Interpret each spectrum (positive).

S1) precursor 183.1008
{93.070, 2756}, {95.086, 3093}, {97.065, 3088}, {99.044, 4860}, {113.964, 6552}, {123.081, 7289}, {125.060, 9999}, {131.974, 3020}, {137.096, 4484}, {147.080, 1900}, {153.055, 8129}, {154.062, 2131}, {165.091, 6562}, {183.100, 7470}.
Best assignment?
C10H15O3+; most likely C10H14O3 as [M+H]+. No structure assigned. Elutes at 70 s.
Peak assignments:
  93.070 C7H9+ loss of C3H6O3
  95.086 C7H11+ loss of C3H4O3
  97.065 C6H9O+ loss of C4H6O2
  99.044 C5H7O2+ loss of C5H8O
  125.060 C7H9O2+ loss of C3H6O
  137.096 C9H13O+ loss of CH2O2
  147.080 C10H11O+ loss of 2 H2O
  153.055 C8H9O3+ loss of C2H6
  154.062 C8H10O3+•
  165.091 C10H13O2+ loss of H2O
  183.100 C10H15O3+ (precursor)

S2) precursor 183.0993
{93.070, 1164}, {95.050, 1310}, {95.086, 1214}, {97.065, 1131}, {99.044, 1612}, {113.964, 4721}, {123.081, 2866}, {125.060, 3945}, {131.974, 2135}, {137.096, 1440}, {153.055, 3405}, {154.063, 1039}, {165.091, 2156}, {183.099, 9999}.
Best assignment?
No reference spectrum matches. No formula scored well. Small ions: 125.060 C7H9O2+. Elutes at 64 s.

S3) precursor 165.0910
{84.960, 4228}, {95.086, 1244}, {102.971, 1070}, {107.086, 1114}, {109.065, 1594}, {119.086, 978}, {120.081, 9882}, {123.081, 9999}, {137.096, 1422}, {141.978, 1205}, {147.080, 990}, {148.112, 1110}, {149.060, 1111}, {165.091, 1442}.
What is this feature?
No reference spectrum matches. No formula scored well. Precursor loses CO to 137.096. Small ions: 137.096 C9H13O+, 120.081 C8H10N+, 119.086 C9H11+, 109.065 C7H9O+, 107.086 C8H11+, 95.086 C7H11+. Possible markers: 120.081 (phenylalanine immonium). Elutes at 71 s.

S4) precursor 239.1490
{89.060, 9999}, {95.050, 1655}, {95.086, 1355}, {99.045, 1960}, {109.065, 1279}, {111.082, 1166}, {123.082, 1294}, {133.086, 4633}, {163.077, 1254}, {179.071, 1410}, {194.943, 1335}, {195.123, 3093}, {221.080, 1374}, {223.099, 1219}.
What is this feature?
Tentatively pentaethylene glycol, OCCOCCOCCOCCOCCO or a related isomer (C10H22O6, [M+H]+). Elutes at 76 s.
Structure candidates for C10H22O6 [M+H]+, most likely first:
  pentaethylene glycol, OCCOCCOCCOCCOCCO, p=43%
  other, p=57%
Peak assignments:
  89.060 C4H9O2+
  95.050 C6H7O+
  95.086 C7H11+
  99.045 C5H7O2+
  109.065 C7H9O+
  133.086 C6H13O3+
  195.123 C8H19O5+ loss of C2H4O

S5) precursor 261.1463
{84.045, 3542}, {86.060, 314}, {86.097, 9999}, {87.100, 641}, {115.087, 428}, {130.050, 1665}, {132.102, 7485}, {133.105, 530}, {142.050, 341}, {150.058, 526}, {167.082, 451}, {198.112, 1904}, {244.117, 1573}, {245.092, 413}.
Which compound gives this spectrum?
Tentatively gamma-Glutamylleucine, CC(C)CC(NC(=O)CCC(N)C(=O)O)C(=O)O or a related isomer (C11H20N2O5, [M+H]+). Elutes at 69 s.
Structure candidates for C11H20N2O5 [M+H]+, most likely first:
  gamma-Glutamylleucine, CC(C)CC(NC(=O)CCC(N)C(=O)O)C(=O)O, p=38%
  gamma-Glu-Ile, CCC(C)C(NC(=O)CCC(N)C(=O)O)C(=O)O, p=11%
  2-[[(4S)-4-amino-4-carboxybutanoyl]amino]hexanoic acid, CCCCC(NC(=O)CCC(N)C(=O)O)C(=O)O, p=3%
  other, p=48%
Peak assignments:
  84.045 C4H6NO+
  86.097 C5H12N+
  115.087 C5H11N2O+
  130.050 C5H8NO3+
  132.102 C6H14NO2+
  167.082 C8H11N2O2+ loss of C3H10O3
  198.112 C10H16NO3+ loss of CH5NO2
  244.117 C11H18NO5+ loss of NH3

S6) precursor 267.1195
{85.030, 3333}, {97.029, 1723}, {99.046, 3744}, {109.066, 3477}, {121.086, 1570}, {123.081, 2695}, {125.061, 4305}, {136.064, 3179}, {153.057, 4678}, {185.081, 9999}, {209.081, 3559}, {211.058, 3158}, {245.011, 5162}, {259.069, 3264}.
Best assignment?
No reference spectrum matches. No formula scored well. Precursor loses C4H8 to 211.058. Small ions: 121.086 C5H13O3+. Elutes at 74 s.

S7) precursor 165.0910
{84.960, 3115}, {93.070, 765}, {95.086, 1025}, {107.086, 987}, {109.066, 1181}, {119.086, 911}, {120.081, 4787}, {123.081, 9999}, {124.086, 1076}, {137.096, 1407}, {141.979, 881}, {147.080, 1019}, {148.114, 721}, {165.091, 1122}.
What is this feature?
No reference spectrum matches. No formula scored well. Precursor loses H2O to 147.080, CO to 137.096. Small ions: 137.096 C9H13O+, 120.081 C8H10N+, 119.086 C9H11+, 107.086 C8H11+, 95.086 C7H11+, 93.070 C7H9+. Possible markers: 120.081 (phenylalanine immonium). Elutes at 77 s.

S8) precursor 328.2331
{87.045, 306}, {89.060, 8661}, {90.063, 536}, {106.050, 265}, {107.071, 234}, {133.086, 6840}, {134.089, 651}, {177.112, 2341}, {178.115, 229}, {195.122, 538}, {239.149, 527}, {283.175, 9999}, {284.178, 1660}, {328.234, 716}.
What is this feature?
[M+NH4]+ of C14H30O7; best candidate, uncertain: CCOCCOCCOCCOCCOCCOCCO. Elutes at 74 s.
Structure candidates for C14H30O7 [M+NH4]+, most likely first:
  CCOCCOCCOCCOCCOCCOCCO, p=62%
  other, p=38%
Peak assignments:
  89.060 C4H9O2+
  133.086 C6H13O3+
  177.112 C8H17O4+
  195.122 C8H19O5+
  239.149 C10H23O6+ loss of C4H11NO
  283.175 C12H27O7+ loss of C2H7N
  328.234 C14H34NO7+ (precursor)

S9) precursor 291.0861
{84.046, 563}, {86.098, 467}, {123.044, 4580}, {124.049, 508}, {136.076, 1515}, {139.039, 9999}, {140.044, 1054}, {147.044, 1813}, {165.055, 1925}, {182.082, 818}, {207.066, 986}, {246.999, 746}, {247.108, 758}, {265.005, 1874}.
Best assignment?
Likely epicatechin, Oc1cc(O)c2c(c1)OC(c1ccc(O)c(O)c1)C(O)C2 (C15H14O6, [M+H]+). Class: Flavonoids. Elutes at 61 s.
Structure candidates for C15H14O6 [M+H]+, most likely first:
  epicatechin, Oc1cc(O)c2c(c1)OC(c1ccc(O)c(O)c1)C(O)C2, p=86%
  other, p=14%
Peak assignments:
  123.044 C7H7O2+
  139.039 C7H7O3+
  147.044 C9H7O2+
  165.055 C9H9O3+
  207.066 C11H11O4+ loss of C4H4O2

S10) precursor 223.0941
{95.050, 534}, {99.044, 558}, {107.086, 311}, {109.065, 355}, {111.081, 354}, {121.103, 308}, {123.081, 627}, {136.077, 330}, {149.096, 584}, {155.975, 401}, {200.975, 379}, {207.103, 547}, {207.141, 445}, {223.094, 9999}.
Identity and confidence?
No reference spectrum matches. No formula scored well. Small ions: 111.081 C7H11O+, 109.065 C7H9O+, 107.086 C8H11+, 99.044 C5H7O2+, 95.050 C6H7O+. Elutes at 80 s.

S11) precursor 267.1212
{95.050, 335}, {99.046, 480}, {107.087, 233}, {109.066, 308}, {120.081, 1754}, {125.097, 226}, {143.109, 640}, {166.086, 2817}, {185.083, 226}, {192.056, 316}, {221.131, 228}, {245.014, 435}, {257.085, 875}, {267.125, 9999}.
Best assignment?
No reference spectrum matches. No formula scored well. Small ions: 120.081 C8H10N+. Possible markers: 120.081 (phenylalanine immonium). Elutes at 62 s.

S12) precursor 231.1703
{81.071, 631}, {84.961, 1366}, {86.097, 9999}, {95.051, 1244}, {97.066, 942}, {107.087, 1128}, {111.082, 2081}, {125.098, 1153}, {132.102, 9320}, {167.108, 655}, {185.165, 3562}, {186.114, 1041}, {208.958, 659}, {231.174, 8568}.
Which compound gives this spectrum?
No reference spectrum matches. Candidate ion formulas, none certain: C11H23N2O3+, score 0.64. Top candidate: [M+H]+ of C11H22N2O3. Assuming C11H23N2O3+: fragments: 185.165 C10H21N2O+, 132.102 C6H14NO2+, 86.097 C5H12N+. Precursor loses CH2O2 to 185.165. Elutes at 72 s.

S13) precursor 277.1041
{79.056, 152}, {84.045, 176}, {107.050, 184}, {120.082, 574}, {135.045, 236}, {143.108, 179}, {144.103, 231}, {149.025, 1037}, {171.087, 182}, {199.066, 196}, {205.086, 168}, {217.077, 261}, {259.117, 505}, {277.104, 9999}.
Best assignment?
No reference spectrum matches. No formula scored well. Small ions: 171.087 C6H11N4O2+. Elutes at 59 s.

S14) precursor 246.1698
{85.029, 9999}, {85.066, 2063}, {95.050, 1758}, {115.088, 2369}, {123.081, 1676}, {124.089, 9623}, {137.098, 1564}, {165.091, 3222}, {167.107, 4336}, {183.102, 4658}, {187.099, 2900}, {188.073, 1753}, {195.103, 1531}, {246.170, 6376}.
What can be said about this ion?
Best ion formula, uncertain: C12H24NO4+. Elutes at 73 s.
Peak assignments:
  85.029 C4H5O2+
  165.091 C10H13O2+ loss of C2H11NO2
  167.107 C10H15O2+ loss of C2H9NO2
  183.102 C10H15O3+ loss of C2H9NO
  246.170 C12H24NO4+ (precursor)

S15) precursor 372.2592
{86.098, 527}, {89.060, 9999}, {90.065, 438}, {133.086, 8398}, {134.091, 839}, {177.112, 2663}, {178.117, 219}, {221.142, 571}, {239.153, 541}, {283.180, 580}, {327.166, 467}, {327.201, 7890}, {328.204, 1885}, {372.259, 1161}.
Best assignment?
C16H38NO8+; most likely C16H34O8 as [M+NH4]+. No structure assigned. Elutes at 71 s.
Structure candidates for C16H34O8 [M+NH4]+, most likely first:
  CCOCCOCCOCCOCCOCCOCCOCCO, p=30%
  CCC(O)COCCOCCOCCOCCOCCOCCO, p=5%
  other, p=65%
Peak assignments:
  89.060 C4H9O2+
  133.086 C6H13O3+
  177.112 C8H17O4+
  327.201 C14H31O8+ loss of C2H7N
  372.259 C16H38NO8+ (precursor)

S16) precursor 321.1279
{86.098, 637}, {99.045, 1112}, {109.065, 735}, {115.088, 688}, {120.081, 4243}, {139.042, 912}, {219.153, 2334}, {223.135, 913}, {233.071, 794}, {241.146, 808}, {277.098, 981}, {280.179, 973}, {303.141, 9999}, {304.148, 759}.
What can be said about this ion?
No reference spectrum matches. No formula scored well. Small ions: 120.081 C8H10N+, 109.065 C7H9O+. Possible markers: 120.081 (phenylalanine immonium). Elutes at 69 s.

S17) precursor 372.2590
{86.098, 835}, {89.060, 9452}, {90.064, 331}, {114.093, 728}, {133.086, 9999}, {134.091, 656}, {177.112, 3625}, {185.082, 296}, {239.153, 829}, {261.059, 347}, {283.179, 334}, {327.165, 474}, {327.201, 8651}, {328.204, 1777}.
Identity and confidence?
C16H38NO8+; most likely C16H34O8 as [M+NH4]+. No structure assigned. Class: Organooxygen compounds. Elutes at 65 s.
Structure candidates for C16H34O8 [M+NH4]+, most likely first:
  CCOCCOCCOCCOCCOCCOCCOCCO, p=30%
  CCC(O)COCCOCCOCCOCCOCCOCCO, p=5%
  other, p=65%
Peak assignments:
  89.060 C4H9O2+
  133.086 C6H13O3+
  177.112 C8H17O4+
  327.201 C14H31O8+ loss of C2H7N

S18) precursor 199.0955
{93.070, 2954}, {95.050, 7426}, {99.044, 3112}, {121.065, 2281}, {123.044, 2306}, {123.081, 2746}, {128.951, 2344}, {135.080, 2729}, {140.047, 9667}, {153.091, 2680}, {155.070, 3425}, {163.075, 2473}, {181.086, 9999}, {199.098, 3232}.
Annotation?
C10H15O4+; most likely C10H14O4 as [M+H]+. No structure assigned. This scan alone may not settle the call. Elutes at 69 s.
Peak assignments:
  93.070 C7H9+
  95.050 C6H7O+
  99.044 C5H7O2+
  121.065 C8H9O+ loss of C2H6O3
  123.044 C7H7O2+ loss of C3H8O2
  135.080 C9H11O+ loss of CH2O2 + H2O
  140.047 C7H8O3+•
  153.091 C9H13O2+ loss of CH2O2
  155.070 C8H11O3+ loss of C2H4O
  163.075 C10H11O2+ loss of 2 H2O
  181.086 C10H13O3+ loss of H2O
  199.098 C10H15O4+ (precursor)

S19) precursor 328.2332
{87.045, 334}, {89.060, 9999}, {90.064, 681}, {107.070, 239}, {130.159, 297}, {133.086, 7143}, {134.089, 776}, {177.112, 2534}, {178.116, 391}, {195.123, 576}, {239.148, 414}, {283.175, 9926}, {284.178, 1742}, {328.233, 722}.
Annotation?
[M+NH4]+ of C14H30O7; best candidate, uncertain: CCOCCOCCOCCOCCOCCOCCO. Class: Organooxygen compounds. Elutes at 80 s.
Structure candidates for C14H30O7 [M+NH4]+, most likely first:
  CCOCCOCCOCCOCCOCCOCCO, p=62%
  other, p=38%
Peak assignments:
  89.060 C4H9O2+
  133.086 C6H13O3+
  177.112 C8H17O4+
  195.123 C8H19O5+
  239.148 C10H23O6+ loss of C4H11NO
  283.175 C12H27O7+ loss of C2H7N
  328.233 C14H34NO7+ (precursor)

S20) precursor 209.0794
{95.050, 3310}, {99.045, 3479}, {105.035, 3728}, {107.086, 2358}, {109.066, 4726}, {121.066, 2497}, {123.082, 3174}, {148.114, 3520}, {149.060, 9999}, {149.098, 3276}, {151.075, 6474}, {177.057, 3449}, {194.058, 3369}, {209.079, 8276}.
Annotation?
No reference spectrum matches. No formula scored well. Precursor loses C2H4O2 to 149.060. Small ions: 107.086 C8H11+, 99.045 C5H7O2+, 95.050 C6H7O+. Elutes at 72 s.

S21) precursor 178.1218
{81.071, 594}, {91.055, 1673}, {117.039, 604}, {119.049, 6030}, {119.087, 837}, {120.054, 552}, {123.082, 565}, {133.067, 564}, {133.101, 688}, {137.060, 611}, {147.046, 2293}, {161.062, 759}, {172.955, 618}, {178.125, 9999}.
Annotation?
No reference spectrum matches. No formula scored well. Precursor loses CH3NO to 133.101, C3H9N to 119.049. Small ions: 133.101 C10H13+, 91.055 C7H7+. Possible markers: 91.055 (benzyl or tropylium). Elutes at 71 s.

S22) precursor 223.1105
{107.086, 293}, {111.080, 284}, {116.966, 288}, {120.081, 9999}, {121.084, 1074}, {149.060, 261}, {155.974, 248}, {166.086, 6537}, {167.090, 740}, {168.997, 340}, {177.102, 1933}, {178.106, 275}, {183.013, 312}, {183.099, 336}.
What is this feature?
Tentatively Glycyl-phenylalanine, NCC(=O)NC(Cc1ccccc1)C(=O)O or a related isomer (C11H14N2O3, [M+H]+). Elutes at 61 s.
Structure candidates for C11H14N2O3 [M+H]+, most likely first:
  Glycyl-phenylalanine, NCC(=O)NC(Cc1ccccc1)C(=O)O, p=11%
  other, p=89%
Peak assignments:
  120.081 C8H10N+
  166.086 C9H12NO2+ loss of C2H3NO
  177.102 C10H13N2O+ loss of CH2O2

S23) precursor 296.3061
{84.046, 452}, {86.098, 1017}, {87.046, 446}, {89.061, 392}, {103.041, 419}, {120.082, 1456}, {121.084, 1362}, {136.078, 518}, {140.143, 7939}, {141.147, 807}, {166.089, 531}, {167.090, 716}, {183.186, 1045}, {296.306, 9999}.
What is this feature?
Best ion formula, uncertain: C18H38N3+. Elutes at 82 s.
Peak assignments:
  140.143 C9H18N+
  183.186 C11H23N2+
  296.306 C18H38N3+ (precursor)

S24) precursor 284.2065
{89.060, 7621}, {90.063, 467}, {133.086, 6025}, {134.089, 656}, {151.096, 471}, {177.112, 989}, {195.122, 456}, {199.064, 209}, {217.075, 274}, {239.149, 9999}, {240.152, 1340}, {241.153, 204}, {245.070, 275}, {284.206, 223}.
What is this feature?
[M+NH4]+ of C12H26O6; best candidate, uncertain: 3,6,9,12,15-Pentaoxaheptadecan-1-ol, CCOCCOCCOCCOCCOCCO. Elutes at 58 s.
Structure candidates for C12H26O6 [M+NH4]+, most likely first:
  3,6,9,12,15-Pentaoxaheptadecan-1-ol, CCOCCOCCOCCOCCOCCO, p=55%
  other, p=45%
Peak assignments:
  89.060 C4H9O2+
  133.086 C6H13O3+
  151.096 C6H15O4+
  195.122 C8H19O5+ loss of C4H11NO
  239.149 C10H23O6+ loss of C2H7N
  284.206 C12H30NO6+ (precursor)

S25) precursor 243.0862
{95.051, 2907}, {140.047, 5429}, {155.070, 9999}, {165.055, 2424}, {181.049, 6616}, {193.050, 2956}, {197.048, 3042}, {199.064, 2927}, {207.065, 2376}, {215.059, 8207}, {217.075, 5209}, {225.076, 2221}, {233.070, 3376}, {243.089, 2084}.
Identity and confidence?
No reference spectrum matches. No formula scored well. Precursor loses H2O to 225.076, 2 H2O to 207.065. Small ions: 155.070 C8H11O3+. Elutes at 73 s.

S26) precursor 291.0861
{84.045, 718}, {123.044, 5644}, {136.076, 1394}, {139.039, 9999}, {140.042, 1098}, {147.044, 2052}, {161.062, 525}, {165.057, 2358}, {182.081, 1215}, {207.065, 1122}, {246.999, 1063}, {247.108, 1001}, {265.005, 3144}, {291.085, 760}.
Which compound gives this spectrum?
Likely epicatechin, Oc1cc(O)c2c(c1)OC(c1ccc(O)c(O)c1)C(O)C2 (C15H14O6, [M+H]+). Class: Flavonoids. Elutes at 68 s.
Structure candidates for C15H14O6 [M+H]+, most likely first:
  epicatechin, Oc1cc(O)c2c(c1)OC(c1ccc(O)c(O)c1)C(O)C2, p=87%
  other, p=13%
Peak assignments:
  123.044 C7H7O2+
  139.039 C7H7O3+
  147.044 C9H7O2+
  207.065 C11H11O4+ loss of C4H4O2
  291.085 C15H15O6+ (precursor)

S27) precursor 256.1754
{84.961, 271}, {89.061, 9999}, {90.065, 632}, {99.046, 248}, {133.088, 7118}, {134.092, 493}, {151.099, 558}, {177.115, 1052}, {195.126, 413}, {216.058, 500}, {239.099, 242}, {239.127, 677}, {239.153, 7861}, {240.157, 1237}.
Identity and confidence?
Ion formula C10H26NO6+; adduct and structure open. This ion alone may not settle the call. Some main peaks are unassigned, so the spectrum may be mixed. Elutes at 64 s.

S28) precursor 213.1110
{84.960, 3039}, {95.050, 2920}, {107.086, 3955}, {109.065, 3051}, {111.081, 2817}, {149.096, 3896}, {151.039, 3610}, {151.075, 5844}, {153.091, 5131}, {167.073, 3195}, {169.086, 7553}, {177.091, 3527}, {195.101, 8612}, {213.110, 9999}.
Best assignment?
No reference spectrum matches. No formula scored well. Precursor loses H2O to 195.101, 2 H2O to 177.091, C2H4O2 to 153.091, CH2O2 + H2O to 149.096. Small ions: 149.096 C10H13O+, 111.081 C7H11O+, 109.065 C7H9O+, 107.086 C8H11+, 95.050 C6H7O+. Elutes at 76 s.

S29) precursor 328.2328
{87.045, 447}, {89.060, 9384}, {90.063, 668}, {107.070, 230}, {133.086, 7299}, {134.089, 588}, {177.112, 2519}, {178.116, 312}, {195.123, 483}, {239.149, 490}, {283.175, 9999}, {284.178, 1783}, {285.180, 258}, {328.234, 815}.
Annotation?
[M+NH4]+ of C14H30O7; best candidate, uncertain: CCOCCOCCOCCOCCOCCOCCO. Elutes at 68 s.
Structure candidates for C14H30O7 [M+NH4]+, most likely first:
  CCOCCOCCOCCOCCOCCOCCO, p=62%
  other, p=38%
Peak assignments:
  87.045 C4H7O2+
  89.060 C4H9O2+
  133.086 C6H13O3+
  177.112 C8H17O4+
  195.123 C8H19O5+
  239.149 C10H23O6+ loss of C4H11NO
  283.175 C12H27O7+ loss of C2H7N
  328.234 C14H34NO7+ (precursor)

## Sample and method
Listed for the study as a whole: Homo sapiens, environmental samples
MS platform: Orbitrap (Q-Exactive)
Study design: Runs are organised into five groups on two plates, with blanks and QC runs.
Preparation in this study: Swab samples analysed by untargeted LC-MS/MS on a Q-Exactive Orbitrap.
Sample metadata: material: swab
